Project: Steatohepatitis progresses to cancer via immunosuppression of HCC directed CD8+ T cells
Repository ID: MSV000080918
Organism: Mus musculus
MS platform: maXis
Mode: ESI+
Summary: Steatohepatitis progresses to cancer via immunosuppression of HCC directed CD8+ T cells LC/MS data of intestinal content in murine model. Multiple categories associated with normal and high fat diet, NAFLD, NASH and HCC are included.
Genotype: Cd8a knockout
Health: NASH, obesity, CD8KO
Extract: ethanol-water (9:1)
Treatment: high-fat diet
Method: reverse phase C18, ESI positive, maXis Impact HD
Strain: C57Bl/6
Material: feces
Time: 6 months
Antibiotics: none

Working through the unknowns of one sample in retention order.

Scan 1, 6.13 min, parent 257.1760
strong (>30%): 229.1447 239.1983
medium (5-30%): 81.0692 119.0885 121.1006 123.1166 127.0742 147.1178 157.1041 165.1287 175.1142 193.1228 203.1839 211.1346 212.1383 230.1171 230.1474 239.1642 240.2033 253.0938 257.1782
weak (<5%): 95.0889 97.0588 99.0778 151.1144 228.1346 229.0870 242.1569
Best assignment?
Tentative composition C14H25O4+. This ion alone may not settle the call. Estimated probability 0.86.
Fragment ions: 257.1782: C14H25O4+ precursor | 239.1642: C14H23O3+ (H2O lost) | 229.1447: C12H21O4+ (C2H4 lost) | 211.1346: C12H19O3+ (C2H6O lost) | 193.1228: C12H17O2+ (C2H8O2 lost) | 165.1287: C11H17O+ (C3H8O3 lost) | 147.1178: C11H15+ | 127.0742: C7H11O2+ | 123.1166: C9H15+ | 121.1006: C9H13+ | 81.0692: C6H9+

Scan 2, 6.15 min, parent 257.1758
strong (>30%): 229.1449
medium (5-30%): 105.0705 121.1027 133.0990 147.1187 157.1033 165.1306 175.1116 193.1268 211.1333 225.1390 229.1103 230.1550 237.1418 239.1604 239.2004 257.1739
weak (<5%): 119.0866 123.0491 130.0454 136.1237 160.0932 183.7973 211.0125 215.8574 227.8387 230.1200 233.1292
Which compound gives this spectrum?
Tentative composition C14H25O4+. Estimated probability 0.57.
Fragment ions: 257.1739: C14H25O4+ precursor | 229.1449: C12H21O4+ (C2H4 lost) | 211.1333: C12H19O3+ (C2H6O lost) | 175.1116: C12H15O+ (C2H10O3 lost) | 147.1187: C11H15+ | 121.1027: C9H13+ | 119.0866: C9H11+ | 105.0705: C8H9+
Possible structures for C14H24O4 [M+H]+ (probability): ethyl 5-heptyl-2-oxooxolane-3-carboxylate, CCCCCCCC1CC(C(=O)OCC)C(=O)O1 (11%) | 7-ethoxycarbonyl-2-ethylnon-4-enoic acid, CCOC(=O)C(CC)CC=CCC(CC)C(=O)O (7%) | CCOC(=O)CC(C)CC12CC(C)CC(CO1)O2 (5%) | 3-ethoxycarbonyl-5-ethylnon-2-enoic acid, CCCCC(CC)CC(=CC(=O)O)C(=O)OCC (3%) | something else (74%)

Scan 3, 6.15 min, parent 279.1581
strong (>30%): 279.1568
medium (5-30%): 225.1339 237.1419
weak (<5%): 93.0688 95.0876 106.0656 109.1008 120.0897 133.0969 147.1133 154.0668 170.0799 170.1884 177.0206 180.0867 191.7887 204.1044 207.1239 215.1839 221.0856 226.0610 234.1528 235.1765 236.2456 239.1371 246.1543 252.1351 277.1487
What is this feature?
Tentative composition C14H24NaO4+. A better scan would help confirm this.

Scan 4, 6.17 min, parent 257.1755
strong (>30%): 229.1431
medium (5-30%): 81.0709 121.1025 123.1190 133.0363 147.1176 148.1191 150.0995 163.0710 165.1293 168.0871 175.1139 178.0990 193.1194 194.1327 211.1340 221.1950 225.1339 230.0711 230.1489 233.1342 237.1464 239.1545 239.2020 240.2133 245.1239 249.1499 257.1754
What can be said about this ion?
Tentative composition C14H25O4+. Estimated probability 0.57.
Fragment ions: 257.1754: C14H25O4+ precursor | 229.1431: C12H21O4+ (C2H4 lost) | 211.1340: C12H19O3+ (C2H6O lost) | 165.1293: C11H17O+ (C3H8O3 lost) | 147.1176: C11H15+ | 121.1025: C9H13+ | 81.0709: C6H9+

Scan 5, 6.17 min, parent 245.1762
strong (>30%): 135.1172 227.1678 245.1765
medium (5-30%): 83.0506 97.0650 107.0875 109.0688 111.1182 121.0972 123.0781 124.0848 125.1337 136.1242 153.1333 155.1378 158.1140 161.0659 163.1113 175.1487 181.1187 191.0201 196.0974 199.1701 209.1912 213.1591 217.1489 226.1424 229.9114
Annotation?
Tentative composition C13H25O4+. A better scan would help confirm this.

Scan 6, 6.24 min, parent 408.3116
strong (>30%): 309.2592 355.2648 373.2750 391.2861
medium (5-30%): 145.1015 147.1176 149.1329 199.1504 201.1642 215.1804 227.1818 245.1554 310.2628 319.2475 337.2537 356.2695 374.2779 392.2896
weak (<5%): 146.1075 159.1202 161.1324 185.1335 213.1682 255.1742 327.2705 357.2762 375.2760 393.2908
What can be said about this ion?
[M+NH4]+ of C24H38O4; best candidate, uncertain: 12-Ketolithocholic acid, CC(CCC(=O)O)C1CCC2C3CCC4CC(O)CCC4(C)C3CC(=O)C12C. Estimated probability 0.57.
Fragment ions: 391.2861: C24H39O4+ (NH3 lost) | 373.2750: C24H37O3+ (H2O + NH3 lost) | 355.2648: C24H35O2+ (2 H2O + NH3 lost) | 337.2537: C24H33O+ (H9NO3 lost) | 327.2705: C23H35O+ (CH7NO3 lost) | 309.2592: C23H33+ (CH9NO4 lost) | 215.1804: C16H23+ | 201.1642: C15H21+ | 199.1504: C15H19+ | 185.1335: C14H17+ | 149.1329: C11H17+ | 147.1176: C11H15+ | 145.1015: C11H13+
Possible structures for C24H38O4 [M+NH4]+ (probability): 12-Ketolithocholic acid, CC(CCC(=O)O)C1CCC2C3CCC4CC(O)CCC4(C)C3CC(=O)C12C (57%) | 7beta-Hydroxy-12-oxo-5beta-cholan-24-oic Acid, CC(CCC(=O)O)C1CCC2C3C(O)CC4CCCCC4(C)C3CC(=O)C12C (7%) | 3a,7k-chenodeoxy-cholic-acid, CC(CCC(=O)O)C1CCC2C3C(=O)CC4CC(O)CCC4(C)C3CCC12C (6%) | something else (30%)

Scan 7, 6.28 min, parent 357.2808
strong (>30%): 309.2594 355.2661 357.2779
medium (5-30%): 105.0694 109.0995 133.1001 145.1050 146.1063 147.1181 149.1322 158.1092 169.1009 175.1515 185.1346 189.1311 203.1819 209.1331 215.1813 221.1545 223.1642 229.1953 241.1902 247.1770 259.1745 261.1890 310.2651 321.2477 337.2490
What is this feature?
Ion formula C24H37O2+; adduct and structure open. A better scan would help confirm this.

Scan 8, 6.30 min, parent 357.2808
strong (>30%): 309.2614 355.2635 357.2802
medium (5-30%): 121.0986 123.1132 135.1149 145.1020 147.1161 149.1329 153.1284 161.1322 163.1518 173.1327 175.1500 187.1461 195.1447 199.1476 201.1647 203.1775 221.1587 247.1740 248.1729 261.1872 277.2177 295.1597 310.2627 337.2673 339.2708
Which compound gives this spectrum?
Tentative composition C24H37O2+.
